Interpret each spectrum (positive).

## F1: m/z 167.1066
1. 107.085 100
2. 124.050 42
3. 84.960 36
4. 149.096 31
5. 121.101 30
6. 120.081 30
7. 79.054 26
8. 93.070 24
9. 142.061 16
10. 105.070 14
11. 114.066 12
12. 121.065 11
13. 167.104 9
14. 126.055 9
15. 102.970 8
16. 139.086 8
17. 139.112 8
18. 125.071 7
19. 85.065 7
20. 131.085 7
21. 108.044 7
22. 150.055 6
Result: Losses from the precursor: H2O to 149.096, CH2O2 to 121.101, C2H6O to 121.065, C2H4O2 to 107.085. Low-mass fragments fit 149.096 C10H13O+, 139.112 C9H15O+, 139.086 C7H11N2O+, 125.071 C6H9N2O+, 124.050 C5H6N3O+, 121.101 C9H13+, 121.065 C8H9O+, 120.081 C8H10N+, 114.066 C4H8N3O+, 108.044 C6H6NO+, 107.085 C8H11+, 105.070 C8H9+, 93.070 C7H9+, 85.065 C5H9O+, 79.054 C6H7+. tR 1.9 min.

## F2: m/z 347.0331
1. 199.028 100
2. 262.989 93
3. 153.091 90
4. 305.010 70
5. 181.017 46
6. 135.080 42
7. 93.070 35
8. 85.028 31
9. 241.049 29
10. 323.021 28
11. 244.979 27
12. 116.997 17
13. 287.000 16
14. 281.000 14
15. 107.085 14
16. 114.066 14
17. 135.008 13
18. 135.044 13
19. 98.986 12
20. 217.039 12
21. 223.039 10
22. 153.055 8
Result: Low-mass fragments fit 135.080 C9H11O+, 114.066 C4H8N3O+, 107.085 C8H11+, 93.070 C7H9+, 85.028 C4H5O2+. tR 1.9 min.

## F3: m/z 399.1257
1. 223.094 100 [C10H16NaO4+]
2. 399.127 27 [precursor]
3. 114.066 18
4. 199.021 18 [C6H8NaO6+]
5. 175.078 11
6. 315.132 6
7. 192.105 5
8. 129.054 5 [C6H9O3+]
9. 163.038 5 [C9H7O3+]
10. 305.012 5
11. 223.060 4 [C11H11O5+]
12. 130.065 4
13. 222.113 4
14. 224.096 4
15. 100.076 4
16. 286.148 4
17. 101.060 3
18. 111.044 3
19. 223.998 3
20. 83.049 3
21. 207.113 3
22. 131.873 3
Result: Best ion formula, uncertain: C16H24NaO10+. (p = 0.81). tR 1.9 min.

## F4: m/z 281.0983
1. 136.062 100 [C5H6N5+]
2. 162.041 63 [C6H4N5O+]
3. 281.098 11 [precursor]
4. 120.065 8 [C4H10NO3+]
5. 173.063 4
6. 137.065 2
7. 74.060 2
8. 102.055 2
9. 237.061 1
10. 150.077 1
11. 216.104 1
12. 61.040 1
Result: Tentatively 3-hydroxy-2-(7H-purin-6-ylcarbamoylamino)butanoic acid, CC(O)C(NC(=O)Nc1ncnc2nc[nH]c12)C(=O)O (C10H12N6O4, [M+H]+). (p = 0.66). tR 1.9 min.
Possible structures for C10H12N6O4 [M+H]+ (probability): 3-hydroxy-2-(7H-purin-6-ylcarbamoylamino)butanoic acid, CC(O)C(NC(=O)Nc1ncnc2nc[nH]c12)C(=O)O (0.66); something else (0.34)

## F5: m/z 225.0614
1. 113.060 100 [C6H9O2+]
2. 143.052 87 [C7H11OS+]
3. 95.049 59 [C6H7O+]
4. 71.049 54 [C4H7O+]
5. 149.023 40
6. 61.011 32 [C2H5S+]
7. 115.058 31 [C6H11S+]
8. 178.098 30
9. 101.042 27 [C5H9S+]
10. 67.055 26 [C5H7+]
11. 84.044 20
12. 161.063 19 [C7H13O2S+]
13. 161.096 19
14. 207.050 17 [C8H15O2S2+]
15. 114.091 15
16. 189.090 12
17. 114.066 10
18. 130.050 10
19. 147.080 9
20. 119.086 9
21. 69.070 9 [C5H9+]
22. 159.047 7 [C7H11O2S+]
Result: Best ion formula, uncertain: C8H17O3S2+. (p = 0.68). tR 1.9 min.

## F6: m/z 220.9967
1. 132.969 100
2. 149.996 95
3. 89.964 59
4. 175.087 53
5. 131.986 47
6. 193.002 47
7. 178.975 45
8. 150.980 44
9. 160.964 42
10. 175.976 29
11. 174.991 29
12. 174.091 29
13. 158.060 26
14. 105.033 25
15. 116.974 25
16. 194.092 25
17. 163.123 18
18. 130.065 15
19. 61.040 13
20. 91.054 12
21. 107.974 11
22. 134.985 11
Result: Reads as inorganic or metal-containing ion. (p = 0.80). tR 1.9 min.

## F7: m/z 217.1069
1. 72.081 100
2. 143.070 51 [C7H11O3+]
3. 69.070 26 [C5H9+]
4. 217.106 21 [precursor]
5. 135.080 21 [C9H11O+]
6. 153.091 15 [C9H13O2+]
7. 97.065 14 [C6H9O+]
8. 93.070 14 [C7H9+]
9. 107.085 11 [C8H11+]
10. 161.081 11 [C7H13O4+]
11. 79.054 10 [C6H7+]
12. 176.071 10
13. 135.116 7
14. 61.040 7
15. 125.060 7 [C7H9O2+]
16. 57.034 6 [C3H5O+]
17. 181.086 6 [C10H13O3+]
18. 55.055 6 [C4H7+]
19. 163.076 5 [C10H11O2+]
20. 200.128 5
21. 95.049 4 [C6H7O+]
22. 81.070 4 [C6H9+]
Result: Best ion formula, uncertain: C10H17O5+. (p = 0.81). tR 1.9 min.

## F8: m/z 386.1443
1. 133.065 100 [C9H9O+]
2. 193.086 93 [C11H13O3+]
3. 133.101 11 [C10H13+]
4. 166.072 9
5. 175.075 7 [C11H11O2+]
6. 149.060 6 [C9H9O2+]
7. 107.049 6 [C7H7O+]
8. 194.090 5
9. 141.018 5 [C6H5O4+]
10. 85.028 5 [C4H5O2+]
11. 175.147 4 [C13H19+]
12. 134.068 4
13. 209.081 4
14. 59.050 3
15. 119.085 2
16. 131.049 2
17. 210.112 2
18. 147.080 2
19. 105.070 1
20. 192.102 1
21. 169.133 1
22. 117.091 1
Result: C17H24NO9+; most likely C17H20O9 as [M+NH4]+. No structure assigned. This scan alone may not settle the call. (p = 0.78). tR 1.9 min.

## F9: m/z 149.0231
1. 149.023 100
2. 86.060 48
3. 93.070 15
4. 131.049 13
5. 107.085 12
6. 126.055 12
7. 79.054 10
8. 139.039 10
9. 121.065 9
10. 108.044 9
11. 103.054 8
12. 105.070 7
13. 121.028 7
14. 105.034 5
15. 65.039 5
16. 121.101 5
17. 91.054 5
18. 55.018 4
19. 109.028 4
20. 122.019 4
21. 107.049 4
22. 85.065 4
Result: Best ion formula, uncertain: C8H5O3+. tR 1.9 min.

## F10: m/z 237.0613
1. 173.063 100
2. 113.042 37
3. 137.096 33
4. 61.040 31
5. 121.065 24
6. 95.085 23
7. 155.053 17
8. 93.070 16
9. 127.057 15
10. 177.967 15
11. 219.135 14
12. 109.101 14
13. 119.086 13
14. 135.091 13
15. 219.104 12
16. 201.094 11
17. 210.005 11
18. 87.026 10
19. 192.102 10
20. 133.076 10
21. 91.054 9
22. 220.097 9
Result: Low-mass fragments fit 133.076 C8H9N2+. Candidate ion formulas, none certain: C9H17O3S2+ (score 0.21, explains 57%). tR 2.0 min.

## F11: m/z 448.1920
1. 448.193 100 [precursor]
2. 259.118 93
3. 175.148 58 [C13H19+]
4. 61.040 45
5. 302.124 45 [C14H16N5O3+]
6. 133.101 42 [C10H13+]
7. 214.180 35
8. 85.029 25 [C4H5O2+]
9. 119.085 24 [C9H11+]
10. 114.128 23 [C7H16N+]
11. 86.096 21 [C5H12N+]
12. 149.060 21 [C9H9O2+]
13. 193.122 21 [C12H17O2+]
14. 243.134 20 [C11H19N2O4+]
15. 133.061 18 [C4H9N2O3+]
16. 209.081 18
17. 237.149 17 [C14H21O3+]
18. 406.171 17 [C18H24N5O6+]
19. 160.134 10 [C8H18NO2+]
20. 197.129 10 [C10H17N2O2+]
21. 193.158 9 [C13H21O+]
22. 150.063 9
Result: Best ion formula, uncertain: C19H26N7O6+. (p = 0.57). tR 2.0 min.
Possible structures for C19H25N7O6 [M+H]+ (probability): NC1=NC2NCC(CNc3ccc(C(=O)NC(CCC(=O)O)C(=O)O)cc3)NC2C(=O)N1 (0.20); something else (0.80)

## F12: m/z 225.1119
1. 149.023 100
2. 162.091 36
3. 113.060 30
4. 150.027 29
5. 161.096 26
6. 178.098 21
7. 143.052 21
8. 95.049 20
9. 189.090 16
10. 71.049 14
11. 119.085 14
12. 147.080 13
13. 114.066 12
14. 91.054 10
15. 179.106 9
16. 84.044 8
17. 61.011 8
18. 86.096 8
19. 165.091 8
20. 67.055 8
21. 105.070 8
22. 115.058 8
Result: C12H17O4+; most likely C12H16O4 as [M+H]+. No structure assigned. Much of the strong signal is not assigned to this ion. tR 2.0 min.

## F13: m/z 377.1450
1. 188.070 100 [C11H10NO2+]
2. 159.092 46 [C10H11N2+]
3. 205.097 43 [C11H13N2O2+]
4. 114.066 28 [C4H8N3O+]
5. 313.127 16 [C13H19N3O6+•]
6. 183.065 15 [C9H11O4+]
7. 146.060 14 [C9H8NO+]
8. 145.061 12 [C5H9N2O3+]
9. 127.050 12 [C5H7N2O2+]
10. 183.102 10 [C10H15O3+]
11. 173.056 10 [C6H9N2O4+]
12. 165.091 9 [C10H13O2+]
13. 130.065 8 [C9H8N+]
14. 295.118 8
15. 111.044 8 [C6H7O2+]
16. 262.118 7 [C13H16N3O3+]
17. 167.106 7 [C10H15O2+]
18. 132.081 6 [C9H10N+]
19. 377.145 6 [precursor]
20. 189.074 6
21. 137.096 5 [C9H13O+]
22. 256.097 5 [C15H14NO3+]
Result: [M+H]+ of C17H20N4O6; probably NC(CC(=O)O)C(=O)NCC(=O)NC(Cc1c[nH]c2ccccc12)C(=O)O or a near isomer. (p = 0.75). tR 2.0 min.
Possible structures for C17H20N4O6 [M+H]+ (probability): NC(CC(=O)O)C(=O)NCC(=O)NC(Cc1c[nH]c2ccccc12)C(=O)O (0.75); NCC(=O)NC(CC(=O)O)C(=O)NC(Cc1c[nH]c2ccccc12)C(=O)O (0.03); something else (0.22)

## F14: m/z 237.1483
1. 173.063 100
2. 137.096 52 [C9H13O+]
3. 61.040 44
4. 95.086 37 [C7H11+]
5. 177.967 32
6. 113.042 32
7. 121.065 32 [C8H9O+]
8. 237.149 29 [precursor]
9. 93.070 24 [C7H9+]
10. 155.052 23
11. 135.080 22 [C9H11O+]
12. 119.085 22 [C9H11+]
13. 109.101 21 [C8H13+]
14. 218.080 21
15. 210.005 19
16. 219.135 18
17. 79.054 18 [C6H7+]
18. 219.103 18
19. 107.086 18 [C8H11+]
20. 220.096 17
21. 69.070 17 [C5H9+]
22. 107.049 16 [C7H7O+]
Result: Ion formula C14H21O3+; adduct and structure open. (p = 1.00). tR 2.0 min.

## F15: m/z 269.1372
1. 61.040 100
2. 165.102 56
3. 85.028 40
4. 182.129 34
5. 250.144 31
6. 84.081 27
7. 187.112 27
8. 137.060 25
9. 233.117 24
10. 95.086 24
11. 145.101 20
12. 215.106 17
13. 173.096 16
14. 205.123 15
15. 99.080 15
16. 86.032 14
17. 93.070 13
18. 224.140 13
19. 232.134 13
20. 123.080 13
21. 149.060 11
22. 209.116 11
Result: Losses from the precursor: 2 H2O to 233.117, 3 H2O to 215.106, C2H4O2 to 209.116, C6H10O4 to 123.080. Low-mass fragments fit 165.102 C9H13N2O+, 145.101 C11H13+, 99.080 C6H11O+, 95.086 C7H11+, 93.070 C7H9+, 85.028 C4H5O2+, 84.081 C5H10N+. tR 2.0 min.

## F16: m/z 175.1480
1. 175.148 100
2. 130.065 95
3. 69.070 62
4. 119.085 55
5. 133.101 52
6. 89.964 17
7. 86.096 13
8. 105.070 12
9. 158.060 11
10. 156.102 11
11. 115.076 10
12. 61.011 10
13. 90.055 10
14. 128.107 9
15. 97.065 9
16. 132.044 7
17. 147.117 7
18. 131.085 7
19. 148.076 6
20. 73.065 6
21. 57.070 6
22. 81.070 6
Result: Losses from the precursor: C3H6 to 133.101, C4H8 to 119.085. Low-mass fragments fit 147.117 C11H15+, 133.101 C10H13+, 131.085 C10H11+, 119.085 C9H11+, 105.070 C8H9+, 81.070 C6H9+, 69.070 C5H9+, 57.070 C4H9+. tR 2.0 min.

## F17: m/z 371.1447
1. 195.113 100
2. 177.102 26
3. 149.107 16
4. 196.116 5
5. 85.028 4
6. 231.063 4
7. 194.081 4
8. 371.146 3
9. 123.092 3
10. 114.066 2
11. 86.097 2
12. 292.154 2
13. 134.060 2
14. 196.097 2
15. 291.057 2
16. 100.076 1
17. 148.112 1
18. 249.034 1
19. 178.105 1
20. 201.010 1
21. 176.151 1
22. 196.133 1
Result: Losses from the precursor: C6H8O6 to 195.113. Low-mass fragments fit 149.107 C9H13N2+. tR 2.0 min.

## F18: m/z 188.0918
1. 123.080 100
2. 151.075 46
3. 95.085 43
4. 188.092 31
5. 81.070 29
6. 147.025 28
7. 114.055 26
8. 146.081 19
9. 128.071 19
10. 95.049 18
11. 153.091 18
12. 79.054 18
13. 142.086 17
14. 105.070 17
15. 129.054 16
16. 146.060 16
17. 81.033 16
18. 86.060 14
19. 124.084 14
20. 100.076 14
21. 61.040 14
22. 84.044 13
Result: C8H14NO4+; most likely C8H13NO4 as [M+H]+. No structure assigned. tR 2.0 min.

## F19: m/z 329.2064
1. 168.102 100 [C9H14NO2+]
2. 329.207 63 [precursor]
3. 186.112 21 [C9H16NO3+]
4. 162.112 17 [C7H16NO3+]
5. 270.133 11 [C13H20NO5+]
6. 86.096 6 [C5H12N+]
7. 169.105 6
8. 85.028 6 [C4H5O2+]
9. 144.102 3
10. 60.081 3
11. 140.107 2
12. 220.096 2
13. 100.039 1
14. 187.116 1
Result: C16H29N2O5+; most likely C16H28N2O5 as [M+H]+. No structure assigned. (p = 0.82). tR 2.0 min.
Possible structures for C16H28N2O5 [M+H]+ (probability): C[N+](C)(C)CC(CC(=O)[O-])OC(=O)CCC(=O)N1CCCCC1 (in silico) (0.18); something else (0.82)

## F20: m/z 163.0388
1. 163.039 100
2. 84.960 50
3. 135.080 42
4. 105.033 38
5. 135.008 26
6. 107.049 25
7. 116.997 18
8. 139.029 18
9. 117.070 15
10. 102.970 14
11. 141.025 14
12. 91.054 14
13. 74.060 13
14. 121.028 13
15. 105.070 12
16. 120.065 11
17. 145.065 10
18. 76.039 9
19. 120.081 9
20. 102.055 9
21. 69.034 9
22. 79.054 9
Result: Losses from the precursor: C2H4 to 135.008, C2H2O to 121.028, C2H6O to 116.997. Low-mass fragments fit 107.049 C7H7O+, 102.055 C4H8NO2+, 91.054 C7H7+, 74.060 C3H8NO+, 69.034 C4H5O+. tR 2.0 min.

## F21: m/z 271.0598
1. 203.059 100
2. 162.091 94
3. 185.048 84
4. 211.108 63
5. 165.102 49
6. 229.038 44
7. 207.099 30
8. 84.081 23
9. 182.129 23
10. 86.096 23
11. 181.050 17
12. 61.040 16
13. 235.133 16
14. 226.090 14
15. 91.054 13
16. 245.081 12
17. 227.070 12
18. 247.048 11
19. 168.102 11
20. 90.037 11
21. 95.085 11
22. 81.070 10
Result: Losses from the precursor: CO2 to 227.070. Low-mass fragments fit 91.054 C7H7+, 86.096 C5H12N+, 84.081 C5H10N+. tR 2.0 min.

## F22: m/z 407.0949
1. 231.063 100 [C11H12NaO4+]
2. 305.011 28
3. 262.989 22
4. 195.138 17
5. 199.028 13
6. 323.022 12
7. 407.094 11 [precursor]
8. 323.196 9
9. 177.127 8 [C12H17O+]
10. 287.001 7 [C8H8NaO10+]
11. 135.116 7 [C10H15+]
12. 121.065 6 [C8H9O+]
13. 181.018 6
14. 241.050 6 [C14H9O4+]
15. 244.979 5
16. 86.097 5
17. 231.149 4
18. 232.066 4
19. 85.028 4 [C4H5O2+]
20. 153.091 4
21. 93.070 3
22. 347.033 3
Result: C17H20NaO10+; most likely C17H20O10 as [M+Na]+. No structure assigned. (p = 0.78). tR 2.0 min.

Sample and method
Source: Homo sapiens
Acquired on: Q Exactive
Clinical group: type 1 diabetes, overweight
Material: urine
Method: C18 RP-UHPLC, positive mode, Q Exactive
Study: IIN - Seed Urine Data
Tags: Urine, Diabetes, Human
MassIVE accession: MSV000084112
